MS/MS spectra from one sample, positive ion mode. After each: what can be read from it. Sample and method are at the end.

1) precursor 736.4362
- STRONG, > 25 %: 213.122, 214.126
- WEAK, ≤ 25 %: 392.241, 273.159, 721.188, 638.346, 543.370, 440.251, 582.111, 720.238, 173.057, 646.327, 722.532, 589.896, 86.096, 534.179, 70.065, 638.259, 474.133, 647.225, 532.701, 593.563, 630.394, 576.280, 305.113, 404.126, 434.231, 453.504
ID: Fragments with one fitting formula: 86.096 C5H12N+, 70.065 C4H8N+. No confident formula. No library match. Eluted at 3.6 min.

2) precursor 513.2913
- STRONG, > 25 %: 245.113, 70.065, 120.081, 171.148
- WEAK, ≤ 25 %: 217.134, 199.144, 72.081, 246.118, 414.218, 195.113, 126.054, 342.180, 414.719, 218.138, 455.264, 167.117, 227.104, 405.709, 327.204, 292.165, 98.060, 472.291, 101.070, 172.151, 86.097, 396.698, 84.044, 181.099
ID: Fragments with one fitting formula: 120.081 C8H10N+, 72.081 C4H10N+, 70.065 C4H8N+. No confident formula. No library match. Eluted at 3.4 min.

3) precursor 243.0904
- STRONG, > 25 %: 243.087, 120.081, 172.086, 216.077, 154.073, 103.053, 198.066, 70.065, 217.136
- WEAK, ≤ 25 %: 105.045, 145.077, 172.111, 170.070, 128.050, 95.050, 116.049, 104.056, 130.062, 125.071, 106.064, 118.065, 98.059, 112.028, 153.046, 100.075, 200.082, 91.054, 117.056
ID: Likely formula C12H10N4O2 ([M+H]+, ion C12H11N4O2+). Eluted at 3.2 min.

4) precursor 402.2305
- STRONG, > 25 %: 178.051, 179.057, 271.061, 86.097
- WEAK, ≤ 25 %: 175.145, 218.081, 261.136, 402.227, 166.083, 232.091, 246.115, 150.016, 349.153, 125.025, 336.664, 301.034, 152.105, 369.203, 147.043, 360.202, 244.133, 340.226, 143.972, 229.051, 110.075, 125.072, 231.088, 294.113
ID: Tentative composition C23H32NO5+. Estimated probability 0.51. Eluted at 3.4 min.
Possible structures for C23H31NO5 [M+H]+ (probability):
Chartarlactam J, CC1CCC2C(C)(C)C(O)C(O)CC2(C)C12Cc1c(O)cc3c(c1O2)CN=C3O (20%)
Chartarlactam P, CC1CCC2C(C)(C)C(O)C(O)CC2(C)C12Cc1c(O)cc3c(c1O2)C(O)=NC3 (3%)
none of these (77%)
Peaks:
m/z 402.227 C23H32NO5+ (precursor)
m/z 340.226 C22H30NO2+
m/z 261.136 C15H19NO3+•
m/z 244.133 C15H18NO2+
m/z 231.088 C13H13NO3+•
m/z 229.051 C13H9O4+
m/z 218.081 C12H12NO3+
m/z 178.051 C9H8NO3+
m/z 147.043 C9H7O2+
m/z 86.097 C5H12N+

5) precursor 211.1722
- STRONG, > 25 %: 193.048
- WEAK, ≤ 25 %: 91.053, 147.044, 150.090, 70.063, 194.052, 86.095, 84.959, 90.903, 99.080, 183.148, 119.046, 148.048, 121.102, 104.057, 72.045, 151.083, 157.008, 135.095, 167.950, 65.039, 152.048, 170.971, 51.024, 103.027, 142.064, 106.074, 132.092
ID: No confident formula. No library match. Eluted at 3.6 min.

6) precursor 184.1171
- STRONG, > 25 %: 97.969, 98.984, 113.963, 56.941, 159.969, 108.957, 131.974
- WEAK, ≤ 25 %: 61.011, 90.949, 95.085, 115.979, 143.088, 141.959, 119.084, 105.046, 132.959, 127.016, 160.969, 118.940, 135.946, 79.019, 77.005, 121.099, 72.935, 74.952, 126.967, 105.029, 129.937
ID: Tentative composition C10H18NS+. Some main peaks are unassigned, so the spectrum may be mixed. Eluted at 3.5 min.

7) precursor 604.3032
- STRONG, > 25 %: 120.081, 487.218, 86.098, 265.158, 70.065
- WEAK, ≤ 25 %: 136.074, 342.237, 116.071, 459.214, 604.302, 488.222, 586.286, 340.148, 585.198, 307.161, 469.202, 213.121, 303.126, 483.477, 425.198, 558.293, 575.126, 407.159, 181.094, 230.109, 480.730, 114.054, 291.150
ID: Tentative composition C29H42N5O9+. Estimated probability 0.60. Eluted at 3.5 min.
Peaks:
m/z 604.302 C29H42N5O9+ (precursor)
m/z 586.286 C29H40N5O8+
m/z 558.293 C28H40N5O7+
m/z 487.218 C24H31N4O7+
m/z 469.202 C21H31N3O9+•
m/z 459.214 C24H31N2O7+
m/z 425.198 C26H25N4O2+
m/z 407.159 C20H25NO8+•
m/z 342.237 C17H32N3O4+
m/z 340.148 C15H22N3O6+
m/z 307.161 C11H23N4O6+
m/z 291.150 C19H19N2O+
m/z 265.158 C19H21O+
m/z 213.121 C8H15N5O2+•
m/z 136.074 C6H8N4+•
m/z 120.081 C8H10N+
m/z 116.071 C5H10NO2+
m/z 114.054 C5H8NO2+
m/z 70.065 C4H8N+

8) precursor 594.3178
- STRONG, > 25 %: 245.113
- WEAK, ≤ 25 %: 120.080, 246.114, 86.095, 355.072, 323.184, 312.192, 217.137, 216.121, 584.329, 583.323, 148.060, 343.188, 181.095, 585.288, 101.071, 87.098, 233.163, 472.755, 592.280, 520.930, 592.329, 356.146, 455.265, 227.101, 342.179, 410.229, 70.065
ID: Fragments with one fitting formula: 120.080 C8H10N+, 101.071 C4H9N2O+. No confident formula. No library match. Eluted at 3.2 min.

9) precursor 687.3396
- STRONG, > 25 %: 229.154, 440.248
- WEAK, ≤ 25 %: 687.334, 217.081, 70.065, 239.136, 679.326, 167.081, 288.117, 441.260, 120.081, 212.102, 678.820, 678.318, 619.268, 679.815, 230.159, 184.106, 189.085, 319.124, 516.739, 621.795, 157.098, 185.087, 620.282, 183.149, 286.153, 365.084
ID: Fragments with one fitting formula: 120.081 C8H10N+, 70.065 C4H8N+. No confident formula. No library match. Eluted at 3.2 min.

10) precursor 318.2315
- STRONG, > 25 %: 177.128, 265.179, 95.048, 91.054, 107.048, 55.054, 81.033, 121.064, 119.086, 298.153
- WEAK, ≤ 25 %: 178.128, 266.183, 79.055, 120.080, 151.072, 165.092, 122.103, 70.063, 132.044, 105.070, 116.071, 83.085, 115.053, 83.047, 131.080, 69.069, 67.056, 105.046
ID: Tentative composition C16H32NO5+. This scan alone may not settle the call. Estimated probability 0.84. Eluted at 3.1 min.
Peaks:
m/z 265.179 C16H25O3+
m/z 121.064 C8H9O+
m/z 119.086 C9H11+
m/z 107.048 C7H7O+
m/z 105.070 C8H9+
m/z 95.048 C6H7O+
m/z 91.054 C7H7+
m/z 83.085 C6H11+
m/z 81.033 C5H5O+
m/z 79.055 C6H7+
m/z 69.069 C5H9+
m/z 55.054 C4H7+

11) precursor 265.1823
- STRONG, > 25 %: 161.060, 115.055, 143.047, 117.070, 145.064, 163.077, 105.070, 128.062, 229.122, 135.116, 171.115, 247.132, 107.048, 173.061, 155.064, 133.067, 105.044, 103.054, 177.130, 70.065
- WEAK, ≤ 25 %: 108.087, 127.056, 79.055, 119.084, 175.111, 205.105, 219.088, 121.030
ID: Fragments with one fitting formula: 105.070 C8H9+, 79.055 C6H7+. No confident formula. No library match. Eluted at 3.3 min.

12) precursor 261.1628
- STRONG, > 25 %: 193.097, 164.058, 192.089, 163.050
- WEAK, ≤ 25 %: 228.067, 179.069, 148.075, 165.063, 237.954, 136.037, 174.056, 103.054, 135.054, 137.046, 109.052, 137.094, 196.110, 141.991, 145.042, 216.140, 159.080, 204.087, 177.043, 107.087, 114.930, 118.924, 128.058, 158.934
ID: Tentative composition C15H21N2O2+. Estimated probability 0.63. Eluted at 3.5 min.
Possible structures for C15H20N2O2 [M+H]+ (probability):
4-cyclopentyl-8-ethoxy-1,3-dihydroquinoxalin-2-one, CCOc1cccc2c1NC(=O)CN2C1CCCC1 (18%)
none of these (82%)
Peaks:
m/z 196.110 C14H14N+
m/z 193.097 C10H13N2O2+
m/z 192.089 C10H12N2O2+•
m/z 164.058 C8H8N2O2+•
m/z 163.050 C8H7N2O2+
m/z 159.080 C11H11O+
m/z 148.075 C9H10NO+
m/z 103.054 C8H7+

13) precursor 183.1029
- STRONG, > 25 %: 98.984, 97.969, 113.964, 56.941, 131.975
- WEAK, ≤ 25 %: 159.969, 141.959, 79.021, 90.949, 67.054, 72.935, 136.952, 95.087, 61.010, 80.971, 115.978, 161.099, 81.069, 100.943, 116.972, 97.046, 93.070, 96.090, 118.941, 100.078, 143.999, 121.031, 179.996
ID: Tentative composition C10H15O3+. Some main peaks are unassigned, so the spectrum may be mixed. Eluted at 3.6 min.

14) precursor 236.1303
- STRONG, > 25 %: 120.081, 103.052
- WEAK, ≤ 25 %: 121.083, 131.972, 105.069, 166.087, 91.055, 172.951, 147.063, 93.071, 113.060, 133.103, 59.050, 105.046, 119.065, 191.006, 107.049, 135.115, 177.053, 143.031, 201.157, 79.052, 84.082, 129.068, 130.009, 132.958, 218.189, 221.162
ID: Likely formula C13H17NO3 ([M+H]+, ion C13H18NO3+). Some main peaks are unassigned, so the spectrum may be mixed. Eluted at 3.6 min.

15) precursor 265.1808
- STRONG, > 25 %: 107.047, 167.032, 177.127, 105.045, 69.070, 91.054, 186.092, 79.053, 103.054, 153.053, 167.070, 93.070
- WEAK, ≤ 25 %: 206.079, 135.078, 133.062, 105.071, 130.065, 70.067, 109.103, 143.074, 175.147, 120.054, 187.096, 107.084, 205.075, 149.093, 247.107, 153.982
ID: Fragments with one fitting formula: 105.071 C8H9+, 103.054 C8H7+, 93.070 C7H9+, 91.054 C7H7+, 69.070 C5H9+. No confident formula. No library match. Eluted at 3.6 min.

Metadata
Organism: Stachybotrys
Instrument: Xevo G2 Q-Tof
Dataset: Stachybotrys at
